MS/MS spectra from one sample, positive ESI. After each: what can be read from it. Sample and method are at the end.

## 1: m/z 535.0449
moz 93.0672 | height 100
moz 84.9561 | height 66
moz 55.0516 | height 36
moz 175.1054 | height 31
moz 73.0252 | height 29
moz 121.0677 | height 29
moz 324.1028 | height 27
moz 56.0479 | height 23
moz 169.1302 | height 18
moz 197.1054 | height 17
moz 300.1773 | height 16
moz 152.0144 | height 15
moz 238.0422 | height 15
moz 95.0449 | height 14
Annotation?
Low-mass fragments fit 56.0479 C3H6N+. Observed at 1.6 min.

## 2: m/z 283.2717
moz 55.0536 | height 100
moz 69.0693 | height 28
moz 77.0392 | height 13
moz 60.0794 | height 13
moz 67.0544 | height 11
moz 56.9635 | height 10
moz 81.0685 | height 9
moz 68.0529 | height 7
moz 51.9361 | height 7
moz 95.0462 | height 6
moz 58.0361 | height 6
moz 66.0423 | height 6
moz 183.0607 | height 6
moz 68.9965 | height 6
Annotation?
Formula candidates: C17H35N2O+ 0.33. Low-mass fragments fit 69.0693 C5H9+, 60.0794 C3H10N+, 55.0536 C4H7+. Observed at 1.6 min.

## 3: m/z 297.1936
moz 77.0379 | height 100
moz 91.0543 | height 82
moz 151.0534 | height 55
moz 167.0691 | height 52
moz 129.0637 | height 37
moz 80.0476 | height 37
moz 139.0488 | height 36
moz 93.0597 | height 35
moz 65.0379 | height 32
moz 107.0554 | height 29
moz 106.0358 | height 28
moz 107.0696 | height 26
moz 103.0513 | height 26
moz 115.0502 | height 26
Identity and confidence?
Best ion formula, uncertain: C19H25N2O+. This scan alone may not settle the call. Much of the strong signal is not assigned to this ion. Observed at 1.7 min.

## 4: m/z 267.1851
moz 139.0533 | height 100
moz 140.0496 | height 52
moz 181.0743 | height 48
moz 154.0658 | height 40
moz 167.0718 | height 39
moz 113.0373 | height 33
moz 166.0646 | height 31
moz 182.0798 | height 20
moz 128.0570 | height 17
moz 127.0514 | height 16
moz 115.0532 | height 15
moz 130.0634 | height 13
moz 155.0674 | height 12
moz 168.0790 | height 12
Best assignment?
Probably not a sample metabolite as such: calcium adduct ion, CaC14H29NO+. Observed at 1.7 min.

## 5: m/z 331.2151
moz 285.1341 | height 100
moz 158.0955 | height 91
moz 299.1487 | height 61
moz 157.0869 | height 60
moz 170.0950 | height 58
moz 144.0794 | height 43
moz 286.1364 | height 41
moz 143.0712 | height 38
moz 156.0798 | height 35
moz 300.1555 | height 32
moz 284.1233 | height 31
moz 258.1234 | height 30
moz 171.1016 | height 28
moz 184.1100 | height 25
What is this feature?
Best ion formula, uncertain: C23H27N2+. Much of the strong signal is not assigned to this ion. Observed at 1.7 min.

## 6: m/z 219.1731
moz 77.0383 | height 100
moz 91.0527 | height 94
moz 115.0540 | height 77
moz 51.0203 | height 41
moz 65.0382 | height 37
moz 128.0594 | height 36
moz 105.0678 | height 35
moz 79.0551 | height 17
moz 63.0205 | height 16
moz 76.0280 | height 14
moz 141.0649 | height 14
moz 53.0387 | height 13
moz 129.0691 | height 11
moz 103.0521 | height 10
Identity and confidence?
C15H23O+; most likely C15H22O as [M+H]+. No structure assigned. This scan alone may not settle the call. Observed at 1.7 min.

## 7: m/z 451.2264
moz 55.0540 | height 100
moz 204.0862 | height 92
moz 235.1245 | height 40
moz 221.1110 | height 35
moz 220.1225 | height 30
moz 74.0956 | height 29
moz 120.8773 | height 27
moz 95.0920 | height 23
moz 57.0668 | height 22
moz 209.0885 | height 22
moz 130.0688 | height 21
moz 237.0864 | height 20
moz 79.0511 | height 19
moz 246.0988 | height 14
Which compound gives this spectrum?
Low-mass fragments fit 74.0956 C4H12N+, 55.0540 C4H7+. Observed at 1.8 min.

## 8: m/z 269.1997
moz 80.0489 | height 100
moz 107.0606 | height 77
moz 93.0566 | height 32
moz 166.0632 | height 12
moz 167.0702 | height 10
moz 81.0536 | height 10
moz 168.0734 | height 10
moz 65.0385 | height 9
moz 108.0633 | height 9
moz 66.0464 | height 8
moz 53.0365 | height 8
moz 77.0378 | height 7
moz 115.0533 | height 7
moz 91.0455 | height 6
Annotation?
Peaks explained: 107.0606 C6H7N2+, 80.0489 C5H6N+. [M+H]+ of C18H24N2, probably 6PPD, CC(C)CC(C)Nc1ccc(Nc2ccccc2)cc1. Observed at 1.8 min.
Candidates for C18H24N2 [M+H]+, with the chance of each: 6PPD, CC(C)CC(C)Nc1ccc(Nc2ccccc2)cc1: 89%; 4-N-hexan-2-yl-1-N-phenylbenzene-1,4-diamine, CCCCC(C)Nc1ccc(Nc2ccccc2)cc1: 4%; something else: 7%

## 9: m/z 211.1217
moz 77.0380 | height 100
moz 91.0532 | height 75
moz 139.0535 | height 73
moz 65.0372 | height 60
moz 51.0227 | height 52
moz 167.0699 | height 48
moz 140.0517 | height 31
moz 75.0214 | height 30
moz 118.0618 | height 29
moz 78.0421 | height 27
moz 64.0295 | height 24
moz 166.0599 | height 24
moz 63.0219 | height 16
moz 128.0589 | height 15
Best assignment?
C14H15N2+; most likely C14H14N2 as [M+H]+. No structure assigned. Observed at 1.8 min.
Candidates for C14H14N2 [M+H]+, with the chance of each: N,N-diphenylaziridin-1-amine, c1ccc(N(c2ccccc2)N2CC2)cc1: 7%; 2-ethenyl-1,1-diphenylhydrazine, C=CNN(c1ccccc1)c1ccccc1: 5%; something else: 88%

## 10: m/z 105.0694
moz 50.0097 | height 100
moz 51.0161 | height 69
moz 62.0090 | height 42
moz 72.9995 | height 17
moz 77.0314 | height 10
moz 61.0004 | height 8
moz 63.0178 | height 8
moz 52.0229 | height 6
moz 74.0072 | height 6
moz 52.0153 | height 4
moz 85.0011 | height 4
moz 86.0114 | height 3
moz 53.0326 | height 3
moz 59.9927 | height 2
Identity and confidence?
Ion formula C8H9+; adduct and structure open. Much of the strong signal is not assigned to this ion. Observed at 1.9 min.

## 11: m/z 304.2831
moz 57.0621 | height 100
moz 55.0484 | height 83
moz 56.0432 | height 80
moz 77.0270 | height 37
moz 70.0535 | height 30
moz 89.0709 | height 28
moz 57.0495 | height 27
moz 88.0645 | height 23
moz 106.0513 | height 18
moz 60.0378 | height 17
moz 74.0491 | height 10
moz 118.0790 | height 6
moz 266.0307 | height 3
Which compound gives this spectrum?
Best ion formula, uncertain: C17H38NO3+. This ion alone may not settle the call. Much of the strong signal is not assigned to this ion. Observed at 2.1 min.

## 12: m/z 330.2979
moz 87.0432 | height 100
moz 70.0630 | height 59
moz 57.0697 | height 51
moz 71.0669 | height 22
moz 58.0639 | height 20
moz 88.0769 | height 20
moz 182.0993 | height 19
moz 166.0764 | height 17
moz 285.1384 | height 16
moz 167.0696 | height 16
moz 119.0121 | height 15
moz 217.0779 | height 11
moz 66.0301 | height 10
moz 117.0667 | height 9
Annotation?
Best ion formula, uncertain: C19H40NO3+. Observed at 2.2 min.

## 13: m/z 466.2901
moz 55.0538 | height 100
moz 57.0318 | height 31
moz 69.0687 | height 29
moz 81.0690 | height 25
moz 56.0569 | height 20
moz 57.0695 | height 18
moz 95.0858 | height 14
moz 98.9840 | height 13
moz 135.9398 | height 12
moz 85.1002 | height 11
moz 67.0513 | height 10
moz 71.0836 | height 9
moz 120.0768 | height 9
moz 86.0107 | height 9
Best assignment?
Best ion formula, uncertain: C22H45NO7P+. Observed at 2.2 min.

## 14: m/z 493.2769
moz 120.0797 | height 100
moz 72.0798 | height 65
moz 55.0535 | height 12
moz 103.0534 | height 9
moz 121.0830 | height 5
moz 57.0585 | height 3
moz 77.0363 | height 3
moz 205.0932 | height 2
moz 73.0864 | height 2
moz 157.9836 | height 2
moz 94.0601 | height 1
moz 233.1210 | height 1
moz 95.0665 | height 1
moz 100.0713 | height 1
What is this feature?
Low-mass fragments fit 72.0798 C4H10N+, 55.0535 C4H7+. Observed at 2.2 min.

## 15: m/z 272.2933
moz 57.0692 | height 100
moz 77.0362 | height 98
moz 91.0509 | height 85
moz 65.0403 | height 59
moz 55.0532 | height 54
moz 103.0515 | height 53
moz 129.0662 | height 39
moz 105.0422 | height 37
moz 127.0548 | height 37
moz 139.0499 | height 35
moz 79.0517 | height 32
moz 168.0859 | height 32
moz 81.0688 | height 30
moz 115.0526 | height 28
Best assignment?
Best ion formula, uncertain: C17H38NO+. This scan alone may not settle the call. Much of the strong signal is not assigned to this ion. Observed at 2.2 min.

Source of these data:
Organism: Antarctic bacteria
Acquired on: Agilent QTOF
Study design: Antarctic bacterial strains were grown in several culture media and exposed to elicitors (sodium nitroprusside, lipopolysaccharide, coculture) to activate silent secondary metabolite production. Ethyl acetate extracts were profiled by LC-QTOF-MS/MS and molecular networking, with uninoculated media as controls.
Medium: ISP4
Dataset: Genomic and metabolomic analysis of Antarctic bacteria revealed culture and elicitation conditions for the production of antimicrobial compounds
Keywords: Metabolome, Antarctic, Bacteria
Repository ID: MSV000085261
